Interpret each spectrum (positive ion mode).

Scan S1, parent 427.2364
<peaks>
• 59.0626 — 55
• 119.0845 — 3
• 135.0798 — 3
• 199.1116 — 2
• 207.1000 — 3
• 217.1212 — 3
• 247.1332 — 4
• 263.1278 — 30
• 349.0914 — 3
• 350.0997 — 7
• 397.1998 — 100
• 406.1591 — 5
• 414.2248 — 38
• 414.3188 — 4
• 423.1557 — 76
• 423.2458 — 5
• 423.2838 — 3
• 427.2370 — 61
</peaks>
Tentative composition C28H31N2O2+. Much of the strong signal is not assigned to this ion. tR 0.9 min.

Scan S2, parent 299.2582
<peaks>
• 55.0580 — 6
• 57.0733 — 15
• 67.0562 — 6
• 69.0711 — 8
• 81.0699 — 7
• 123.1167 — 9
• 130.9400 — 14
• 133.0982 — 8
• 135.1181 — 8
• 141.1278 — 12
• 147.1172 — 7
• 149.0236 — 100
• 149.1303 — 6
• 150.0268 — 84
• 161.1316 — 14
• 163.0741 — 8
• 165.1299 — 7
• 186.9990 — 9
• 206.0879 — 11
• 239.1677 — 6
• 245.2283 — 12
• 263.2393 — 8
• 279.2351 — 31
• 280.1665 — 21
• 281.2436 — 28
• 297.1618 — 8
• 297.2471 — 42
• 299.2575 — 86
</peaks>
Composition C18H35O3+; not identified further. This scan alone may not settle the call. tR 1.1 min.

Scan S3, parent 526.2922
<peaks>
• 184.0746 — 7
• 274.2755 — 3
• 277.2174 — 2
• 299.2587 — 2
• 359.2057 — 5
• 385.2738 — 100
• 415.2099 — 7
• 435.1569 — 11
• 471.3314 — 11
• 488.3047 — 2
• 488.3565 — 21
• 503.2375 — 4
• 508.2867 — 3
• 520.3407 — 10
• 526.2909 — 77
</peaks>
Composition C27H45NO7P+; not identified further. This scan alone may not settle the call. tR 1.2 min.
Peaks:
184.0746 = C5H15NO4P+
385.2738 = C25H37O3+
526.2909 = precursor

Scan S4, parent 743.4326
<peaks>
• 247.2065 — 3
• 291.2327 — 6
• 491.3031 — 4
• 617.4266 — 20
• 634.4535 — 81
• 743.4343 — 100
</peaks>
Tentative composition C37H68KO12+. This ion alone may not settle the call. tR 1.2 min.

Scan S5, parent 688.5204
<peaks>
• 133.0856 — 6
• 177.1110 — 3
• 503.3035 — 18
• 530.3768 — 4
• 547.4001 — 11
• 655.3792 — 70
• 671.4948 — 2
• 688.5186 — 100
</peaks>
Tentative composition C34H74NO12+. This scan alone may not settle the call. tR 1.4 min.

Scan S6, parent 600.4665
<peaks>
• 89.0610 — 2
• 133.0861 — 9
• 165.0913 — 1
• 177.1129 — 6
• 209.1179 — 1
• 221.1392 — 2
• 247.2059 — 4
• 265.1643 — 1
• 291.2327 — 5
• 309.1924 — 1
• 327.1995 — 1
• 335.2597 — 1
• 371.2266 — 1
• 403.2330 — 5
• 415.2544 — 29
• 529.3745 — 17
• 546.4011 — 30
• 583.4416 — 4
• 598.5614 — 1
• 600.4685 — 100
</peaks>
Composition C30H66NO10+; not identified further. tR 1.5 min.
Peaks:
89.0610 = C4H9O2+
133.0861 = C6H13O3+
177.1129 = C8H17O4+
221.1392 = C10H21O5+
247.2059 = C17H27O+
291.2327 = C19H31O2+
371.2266 = C16H35O9+
415.2544 = C18H39O10+
583.4416 = C30H63O10+ loss of NH3
600.4685 = precursor

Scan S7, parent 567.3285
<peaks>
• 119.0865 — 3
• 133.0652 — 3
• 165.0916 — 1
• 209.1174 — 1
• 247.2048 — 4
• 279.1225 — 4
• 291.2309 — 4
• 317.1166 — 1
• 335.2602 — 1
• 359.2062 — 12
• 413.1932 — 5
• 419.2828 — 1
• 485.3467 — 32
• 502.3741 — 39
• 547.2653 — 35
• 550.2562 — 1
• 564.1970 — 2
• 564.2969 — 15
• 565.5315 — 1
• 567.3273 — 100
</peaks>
Tentative composition C29H52KO8+. This ion alone may not settle the call. tR 1.5 min.

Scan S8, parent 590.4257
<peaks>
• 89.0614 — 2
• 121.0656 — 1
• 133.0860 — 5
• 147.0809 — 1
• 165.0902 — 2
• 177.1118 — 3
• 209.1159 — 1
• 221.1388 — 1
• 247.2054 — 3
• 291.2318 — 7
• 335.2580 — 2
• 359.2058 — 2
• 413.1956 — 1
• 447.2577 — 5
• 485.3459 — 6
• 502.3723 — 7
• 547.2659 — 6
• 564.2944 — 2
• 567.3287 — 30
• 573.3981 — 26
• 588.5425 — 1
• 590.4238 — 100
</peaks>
Tentative composition C31H60NO9+. This scan alone may not settle the call. tR 1.5 min.
Peaks:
247.2054 = C17H27O+
291.2318 = C19H31O2+
359.2058 = C18H31O7+
447.2577 = C22H39O9+
485.3459 = C27H49O7+
502.3723 = C27H52NO7+ loss of C4H8O2
573.3981 = C31H57O9+ loss of NH3
590.4238 = precursor

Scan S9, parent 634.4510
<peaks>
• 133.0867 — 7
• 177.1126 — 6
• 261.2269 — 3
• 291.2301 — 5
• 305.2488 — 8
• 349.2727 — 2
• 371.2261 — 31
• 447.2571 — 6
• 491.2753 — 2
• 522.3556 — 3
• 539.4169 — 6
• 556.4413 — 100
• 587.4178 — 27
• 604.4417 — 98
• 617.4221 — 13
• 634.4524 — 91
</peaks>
Tentative composition C33H64NO10+. This scan alone may not settle the call. tR 1.6 min.

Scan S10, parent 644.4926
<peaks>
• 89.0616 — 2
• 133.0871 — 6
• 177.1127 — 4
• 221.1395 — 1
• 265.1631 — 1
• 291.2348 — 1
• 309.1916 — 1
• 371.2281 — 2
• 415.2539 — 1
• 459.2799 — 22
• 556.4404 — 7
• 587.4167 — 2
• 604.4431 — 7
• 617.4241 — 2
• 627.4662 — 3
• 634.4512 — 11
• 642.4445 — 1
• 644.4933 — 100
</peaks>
C32H70NO11+; most likely C32H66O11 as [M+NH4]+. No structure assigned. tR 1.6 min.
Possible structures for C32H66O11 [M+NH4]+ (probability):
CCCCCCCCCCCCOCCOCCOCCOCCOCCOCCOCCOCCOCCOCCO: 35%
CCCCCCCCCCC(C)OCCOCCOCCOCCOCCOCCOCCOCCOCCOCCO (in silico): 3%
other: 62%
Peaks:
133.0871 = C6H13O3+
177.1127 = C8H17O4+
221.1395 = C10H21O5+
371.2281 = C16H35O9+
415.2539 = C18H39O10+
459.2799 = C20H43O11+
627.4662 = C32H67O11+ loss of NH3
644.4933 = precursor

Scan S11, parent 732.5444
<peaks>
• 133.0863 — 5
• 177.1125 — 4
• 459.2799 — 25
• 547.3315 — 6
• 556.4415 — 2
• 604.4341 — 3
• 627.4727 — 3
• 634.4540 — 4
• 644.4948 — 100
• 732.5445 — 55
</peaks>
Tentative composition C36H78NO13+. tR 1.6 min.

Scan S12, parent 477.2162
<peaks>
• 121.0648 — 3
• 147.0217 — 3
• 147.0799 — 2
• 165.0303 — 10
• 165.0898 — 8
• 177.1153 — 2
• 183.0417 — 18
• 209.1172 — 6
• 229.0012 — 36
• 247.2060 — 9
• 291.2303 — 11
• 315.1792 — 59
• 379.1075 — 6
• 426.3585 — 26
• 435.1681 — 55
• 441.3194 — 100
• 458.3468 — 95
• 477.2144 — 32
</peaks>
Tentative composition C22H39O7P2+. This scan alone may not settle the call. Much of the strong signal is not assigned to this ion. tR 1.6 min.

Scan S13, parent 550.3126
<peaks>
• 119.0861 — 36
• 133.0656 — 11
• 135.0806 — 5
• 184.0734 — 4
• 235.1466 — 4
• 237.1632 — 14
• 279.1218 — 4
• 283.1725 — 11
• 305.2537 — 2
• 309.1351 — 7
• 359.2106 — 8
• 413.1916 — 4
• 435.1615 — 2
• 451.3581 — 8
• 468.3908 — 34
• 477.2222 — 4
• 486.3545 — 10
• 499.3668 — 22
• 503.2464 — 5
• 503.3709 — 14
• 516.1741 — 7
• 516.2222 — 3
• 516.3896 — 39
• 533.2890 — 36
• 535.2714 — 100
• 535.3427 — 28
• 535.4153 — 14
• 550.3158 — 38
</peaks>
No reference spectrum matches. Formula: undetermined. Mass differences fit NH3 to 533.2890. By mass alone: 119.0861 C9H11+. tR 1.6 min.

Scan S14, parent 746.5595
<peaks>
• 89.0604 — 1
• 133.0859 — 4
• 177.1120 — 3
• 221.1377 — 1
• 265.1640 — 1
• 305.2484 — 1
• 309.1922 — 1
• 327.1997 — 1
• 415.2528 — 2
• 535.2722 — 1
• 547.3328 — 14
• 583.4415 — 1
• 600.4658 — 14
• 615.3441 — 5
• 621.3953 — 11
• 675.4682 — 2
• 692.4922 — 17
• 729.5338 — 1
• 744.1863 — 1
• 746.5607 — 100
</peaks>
Tentative composition C37H80NO13+. tR 1.6 min.

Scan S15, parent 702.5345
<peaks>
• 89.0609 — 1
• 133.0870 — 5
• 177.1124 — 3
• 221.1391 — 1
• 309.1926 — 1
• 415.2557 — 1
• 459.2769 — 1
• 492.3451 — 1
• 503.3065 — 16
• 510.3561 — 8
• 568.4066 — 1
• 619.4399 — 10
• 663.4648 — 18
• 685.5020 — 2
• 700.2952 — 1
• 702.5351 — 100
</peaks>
Tentative composition C35H76NO12+. tR 1.9 min.

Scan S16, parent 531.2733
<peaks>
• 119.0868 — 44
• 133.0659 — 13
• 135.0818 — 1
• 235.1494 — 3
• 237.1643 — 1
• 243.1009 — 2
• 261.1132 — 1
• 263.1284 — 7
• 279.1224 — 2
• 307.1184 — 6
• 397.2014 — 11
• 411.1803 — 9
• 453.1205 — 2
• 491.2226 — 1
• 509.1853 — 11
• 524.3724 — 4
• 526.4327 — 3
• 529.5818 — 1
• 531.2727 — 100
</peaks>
Tentative composition C33H39O6+. This ion alone may not settle the call. tR 2.2 min.
Peaks:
119.0868 = C9H11+
133.0659 = C9H9O+
235.1494 = C18H19+
243.1009 = C15H15O3+
263.1284 = C15H19O4+
307.1184 = C16H19O6+
397.2014 = C24H29O5+
411.1803 = C24H27O6+
531.2727 = precursor

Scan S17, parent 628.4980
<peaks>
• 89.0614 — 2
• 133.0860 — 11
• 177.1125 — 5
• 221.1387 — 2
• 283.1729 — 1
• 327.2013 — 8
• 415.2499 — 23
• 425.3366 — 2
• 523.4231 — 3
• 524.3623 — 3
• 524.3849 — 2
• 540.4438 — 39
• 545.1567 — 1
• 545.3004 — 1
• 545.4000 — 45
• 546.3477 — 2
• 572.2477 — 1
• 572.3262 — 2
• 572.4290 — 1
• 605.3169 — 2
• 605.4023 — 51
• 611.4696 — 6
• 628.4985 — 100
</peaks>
C32H70NO10+; most likely C32H66O10 as [M+NH4]+. No structure assigned. tR 2.4 min.

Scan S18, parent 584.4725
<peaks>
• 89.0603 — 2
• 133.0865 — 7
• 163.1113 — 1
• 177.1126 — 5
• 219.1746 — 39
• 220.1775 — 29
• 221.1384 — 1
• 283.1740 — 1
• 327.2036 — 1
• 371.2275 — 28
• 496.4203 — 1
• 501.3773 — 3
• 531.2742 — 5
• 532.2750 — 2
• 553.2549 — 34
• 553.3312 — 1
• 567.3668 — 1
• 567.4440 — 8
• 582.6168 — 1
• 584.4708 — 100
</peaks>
C30H66NO9+; most likely C30H62O9 as [M+NH4]+. No structure assigned. This scan alone may not settle the call. tR 2.4 min.
Possible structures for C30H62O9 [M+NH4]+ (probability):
CCCCCCCCCCCCCCOCCOCCOCCOCCOCCOCCOCCOCCO: 34%
CCCCCCCCCCCCC(C)OCCOCCOCCOCCOCCOCCOCCOCCO (in silico): 4%
other: 62%
Peaks:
89.0603 = C4H9O2+
133.0865 = C6H13O3+
177.1126 = C8H17O4+
219.1746 = C15H23O+
371.2275 = C16H35O9+
584.4708 = precursor

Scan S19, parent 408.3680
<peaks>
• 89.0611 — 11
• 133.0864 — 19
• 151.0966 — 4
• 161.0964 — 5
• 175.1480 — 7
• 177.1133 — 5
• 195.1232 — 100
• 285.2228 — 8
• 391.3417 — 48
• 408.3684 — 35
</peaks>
Tentatively 2-[2-[2-(2-tetradecoxyethoxy)ethoxy]ethoxy]ethanol, CCCCCCCCCCCCCCOCCOCCOCCOCCO or a related isomer (C22H46O5, [M+NH4]+). tR 2.6 min.
Possible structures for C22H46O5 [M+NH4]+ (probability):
2-[2-[2-(2-tetradecoxyethoxy)ethoxy]ethoxy]ethanol, CCCCCCCCCCCCCCOCCOCCOCCOCCO: 50%
other: 50%
Peaks:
175.1480 = C13H19+
195.1232 = C8H19O5+
391.3417 = C22H47O5+ loss of NH3
408.3684 = precursor

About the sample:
Sample origin: Mus musculus
Sex: male
Method: QTOF positive mode
Time: 1 year old
Material: retinal tissue
Title: Metabolomics Workbench ST000681 - GNPS - Retinal tissue knockout to study efflux of cholesterol (AGCA1/G1 double KO - TY and LysM cre)
Accession: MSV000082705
